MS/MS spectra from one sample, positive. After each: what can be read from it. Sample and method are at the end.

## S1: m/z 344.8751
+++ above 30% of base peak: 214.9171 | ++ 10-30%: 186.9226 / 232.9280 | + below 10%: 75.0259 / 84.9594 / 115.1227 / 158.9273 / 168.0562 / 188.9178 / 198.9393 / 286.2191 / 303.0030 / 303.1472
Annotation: Reads as inorganic or metal-containing ion. Observed at 1.0 min.

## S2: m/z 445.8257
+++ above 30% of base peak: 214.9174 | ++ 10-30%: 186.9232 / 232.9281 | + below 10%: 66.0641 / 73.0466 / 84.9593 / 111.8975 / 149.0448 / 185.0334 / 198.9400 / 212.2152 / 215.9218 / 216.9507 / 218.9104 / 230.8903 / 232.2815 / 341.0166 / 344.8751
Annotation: Reads as inorganic or metal-containing ion. Observed at 1.0 min.

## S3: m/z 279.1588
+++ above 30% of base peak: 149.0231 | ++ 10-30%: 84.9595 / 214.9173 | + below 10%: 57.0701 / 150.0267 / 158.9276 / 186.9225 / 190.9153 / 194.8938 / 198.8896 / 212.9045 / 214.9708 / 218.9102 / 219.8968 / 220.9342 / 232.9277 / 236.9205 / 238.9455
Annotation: Assigned ions: 149.0231 C8H5O3+, 57.0701 C4H9+. C16H23O4+; most likely C16H22O4 as [M+H]+. No structure assigned. Likely class: Benzene and substituted derivatives. Observed at 1.0 min.
Chance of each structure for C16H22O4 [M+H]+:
- Dibutyl phthalate, CCCCOC(=O)c1ccccc1C(=O)OCCCC (0.39)
- Diisobutyl phthalate, CC(C)COC(=O)c1ccccc1C(=O)OCC(C)C (0.10)
- MEHP, CCCCC(CC)COC(=O)c1ccccc1C(=O)O (0.05)
- Octyl hydrogen phthalate, CCCCCCCCOC(=O)c1ccccc1C(=O)O (0.04)
- something else (0.42)

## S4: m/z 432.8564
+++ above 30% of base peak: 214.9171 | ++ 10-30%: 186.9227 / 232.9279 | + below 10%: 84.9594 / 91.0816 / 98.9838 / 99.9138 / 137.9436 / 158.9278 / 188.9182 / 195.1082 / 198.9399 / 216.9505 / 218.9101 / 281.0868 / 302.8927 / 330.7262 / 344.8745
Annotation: Reads as inorganic or metal-containing ion. Observed at 1.0 min.

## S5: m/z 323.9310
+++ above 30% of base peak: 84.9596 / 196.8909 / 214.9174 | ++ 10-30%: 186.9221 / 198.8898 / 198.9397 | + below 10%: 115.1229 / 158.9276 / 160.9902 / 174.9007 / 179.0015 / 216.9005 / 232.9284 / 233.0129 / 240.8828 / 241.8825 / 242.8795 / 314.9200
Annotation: Reads as inorganic or metal-containing ion. Observed at 0.9 min.

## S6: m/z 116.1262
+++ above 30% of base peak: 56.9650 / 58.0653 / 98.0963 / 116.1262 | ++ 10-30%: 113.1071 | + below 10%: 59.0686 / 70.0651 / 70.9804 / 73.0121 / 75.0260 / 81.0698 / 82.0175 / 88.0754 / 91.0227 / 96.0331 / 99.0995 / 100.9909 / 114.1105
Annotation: C6H15N2+; most likely C6H14N2 as [M+H]+. No structure assigned. What was isolated is the M+1 isotope of that ion. Observed at 1.0 min.

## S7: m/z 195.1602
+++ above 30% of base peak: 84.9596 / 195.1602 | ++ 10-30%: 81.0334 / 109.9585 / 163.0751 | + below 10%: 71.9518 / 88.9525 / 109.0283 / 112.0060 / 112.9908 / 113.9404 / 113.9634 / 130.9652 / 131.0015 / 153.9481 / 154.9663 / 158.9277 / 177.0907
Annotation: Ion formula probably C10H19N4+. This ion alone may not settle the call. Observed at 1.0 min.

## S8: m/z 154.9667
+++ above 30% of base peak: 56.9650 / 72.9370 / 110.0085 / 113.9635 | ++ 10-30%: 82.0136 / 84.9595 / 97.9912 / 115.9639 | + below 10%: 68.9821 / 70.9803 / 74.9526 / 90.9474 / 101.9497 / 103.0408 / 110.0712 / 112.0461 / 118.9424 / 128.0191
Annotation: Reads as inorganic or metal-containing ion. Observed at 0.9 min.

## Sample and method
The study covers: Aspergillaceae sp., Meruliaceae sp.
MS platform: Q Exactive Plus
Preparation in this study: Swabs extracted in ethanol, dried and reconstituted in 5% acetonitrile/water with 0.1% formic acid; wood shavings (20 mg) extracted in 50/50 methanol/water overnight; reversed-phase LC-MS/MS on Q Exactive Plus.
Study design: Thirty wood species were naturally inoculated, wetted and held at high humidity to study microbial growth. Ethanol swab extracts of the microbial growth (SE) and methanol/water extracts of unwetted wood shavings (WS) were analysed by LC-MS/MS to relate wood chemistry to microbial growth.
Extract: ethanol swab extract
Material: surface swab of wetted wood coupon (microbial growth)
Method: reverse phase LC-MS/MS, Q Exactive Plus
Project: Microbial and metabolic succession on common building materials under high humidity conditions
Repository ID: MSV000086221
